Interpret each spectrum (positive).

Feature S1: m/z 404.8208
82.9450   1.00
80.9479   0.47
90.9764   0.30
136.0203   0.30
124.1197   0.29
Reads as inorganic or metal-containing ion. (p = 0.65). It comes off at 511 s. Energy setting: 50.

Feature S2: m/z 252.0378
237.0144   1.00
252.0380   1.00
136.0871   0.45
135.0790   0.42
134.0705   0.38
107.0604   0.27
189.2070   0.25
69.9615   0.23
No confident match or formula. It comes off at 516 s. Energy setting: 50.

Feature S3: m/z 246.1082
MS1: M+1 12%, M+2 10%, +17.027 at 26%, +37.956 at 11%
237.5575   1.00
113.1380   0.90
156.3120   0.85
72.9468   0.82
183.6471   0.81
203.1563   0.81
Best ion formula, uncertain: C9H16N3O5+. Another ion of the same compound would help confirm this. Some main peaks are unassigned, so the spectrum may be mixed. It comes off at 492 s. Energy setting: 50.

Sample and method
Species: Homo sapiens (uninfected)
Acquired on: Thermo Orbitrap Exploris 240
Sample: dose: 41 µM; time: 8 h; health: uninfected; material: red blood cells; chromatography: HILIC; Atlantis Premier BEH Z-HILIC (100 x 2.1mm, 1.7um)
Data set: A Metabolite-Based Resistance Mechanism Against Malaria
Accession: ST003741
